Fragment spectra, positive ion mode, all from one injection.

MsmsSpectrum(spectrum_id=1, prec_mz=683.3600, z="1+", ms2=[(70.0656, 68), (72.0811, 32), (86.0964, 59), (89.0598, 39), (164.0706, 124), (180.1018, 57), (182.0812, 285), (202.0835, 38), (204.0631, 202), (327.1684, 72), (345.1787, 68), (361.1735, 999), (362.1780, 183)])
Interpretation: Small ions: 86.0964 C5H12N+, 70.0656 C4H8N+. tR 175 s.

MsmsSpectrum(spectrum_id=2, prec_mz=289.0697, z="1+", ms2=[(81.0700, 75), (83.0857, 70), (95.0855, 98), (121.0648, 95, "C8H9O+"), (145.0283, 65, "C9H5O2+"), (153.0182, 688, "C7H5O4+"), (161.0597, 95, "C10H9O2+"), (163.0390, 846, "C9H7O3+"), (164.0423, 85), (179.0340, 78, "C9H7O4+"), (253.1958, 82), (265.1020, 67), (271.2052, 129), (289.0701, 999, "C15H13O6+ precursor")])
Interpretation: Tentatively Eriodictyol, O=C1CC(c2ccc(O)c(O)c2)Oc2cc(O)cc(O)c21 or a related isomer (C15H12O6, [M+H]+). tR 190 s.
Candidates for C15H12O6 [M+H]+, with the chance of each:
- Eriodictyol, O=C1CC(c2ccc(O)c(O)c2)Oc2cc(O)cc(O)c21 (0.36)
- 2',3,4,4',6'-pentahydroxychalcone, O=C(C=Cc1ccc(O)c(O)c1)c1c(O)cc(O)cc1O (0.20)
- Okanin, O=C(C=Cc1ccc(O)c(O)c1)c1ccc(O)c(O)c1O (0.06)
- none of these (0.38)

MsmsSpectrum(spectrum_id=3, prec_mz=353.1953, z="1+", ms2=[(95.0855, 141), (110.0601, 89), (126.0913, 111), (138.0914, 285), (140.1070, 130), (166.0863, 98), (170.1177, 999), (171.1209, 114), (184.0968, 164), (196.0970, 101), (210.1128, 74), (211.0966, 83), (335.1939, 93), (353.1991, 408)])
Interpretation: Small ions: 95.0855 C7H11+. tR 167 s.

MsmsSpectrum(spectrum_id=4, prec_mz=647.3365, z="1+", ms2=[(89.0598, 231), (148.0736, 229, "C7H11NNaO+"), (180.1020, 233, "C10H14NO2+"), (202.0826, 221), (232.0944, 999), (295.1509, 383), (377.1693, 248), (378.1745, 354, "C17H27N2NaO6+•"), (397.0839, 382), (397.1723, 440), (503.2571, 266), (522.2553, 857, "C27H37N3NaO6+"), (523.2607, 229), (647.3425, 658, "C34H48N4NaO7+ precursor")])
Interpretation: Likely formula C34H48N4O7 ([M+Na]+, ion C34H48N4NaO7+). tR 194 s.

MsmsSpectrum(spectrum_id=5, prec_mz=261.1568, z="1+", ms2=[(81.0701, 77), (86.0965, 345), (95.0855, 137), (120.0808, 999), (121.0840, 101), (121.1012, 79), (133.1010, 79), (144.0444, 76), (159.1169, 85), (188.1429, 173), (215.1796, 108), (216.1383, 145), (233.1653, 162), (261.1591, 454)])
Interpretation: Small ions: 133.1010 C10H13+, 120.0808 C8H10N+, 95.0855 C7H11+, 86.0965 C5H12N+, 81.0701 C6H9+. Often a marker: 120.0808 (phenylalanine immonium), 86.0965 (leucine or isoleucine immonium); isomers are possible. tR 184 s.

MsmsSpectrum(spectrum_id=6, prec_mz=325.1999, z="1+", ms2=[(71.0859, 285, "C5H11+"), (81.0701, 279, "C6H9+"), (93.0700, 608, "C7H9+"), (95.0856, 373, "C7H11+"), (99.0803, 384, "C6H11O+"), (101.0236, 264, "C4H5O3+"), (107.0854, 241, "C8H11+"), (119.0855, 311, "C9H11+"), (131.0855, 318, "C10H11+"), (133.1014, 233, "C10H13+"), (175.0753, 460, "C11H11O2+"), (189.1635, 309, "C14H21+"), (289.1792, 426, "C18H25O3+"), (325.1987, 999, "C18H29O5+ precursor")])
Interpretation: Ion formula probably C18H29O5+. tR 231 s.

MsmsSpectrum(spectrum_id=7, prec_mz=374.2700, z="1+", ms2=[(81.0701, 267, "C6H9+"), (95.0856, 291, "C7H11+"), (107.0856, 306, "C8H11+"), (121.1012, 334), (133.1012, 255, "C10H13+"), (135.1168, 267, "C10H15+"), (145.1013, 233, "C11H13+"), (147.1168, 310, "C11H15+"), (159.1171, 354, "C12H15+"), (161.1327, 332, "C12H17+"), (355.2632, 999), (356.2661, 418), (357.2055, 250), (357.2788, 296)])
Interpretation: Ion formula probably C23H36NO3+. tR 252 s.

MsmsSpectrum(spectrum_id=8, prec_mz=300.1711, z="1+", ms2=[(81.0700, 68, "C6H9+"), (83.0857, 51, "C6H11+"), (93.0699, 55, "C7H9+"), (95.0855, 74, "C7H11+"), (107.0491, 52, "C7H7O+"), (107.0857, 68, "C8H11+"), (109.1012, 53, "C8H13+"), (121.1012, 64), (130.0651, 999, "C9H8N+"), (131.0686, 101), (133.1012, 83, "C10H13+"), (145.1013, 61, "C11H13+"), (149.0959, 51, "C10H13O+"), (263.1639, 52)])
Interpretation: Ion formula probably C17H22N3O2+. tR 175 s.

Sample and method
Species: Rattus norvegicus
Mass spectrometer: Q Exactive
Material: feces
Data set: ONR RatStudy
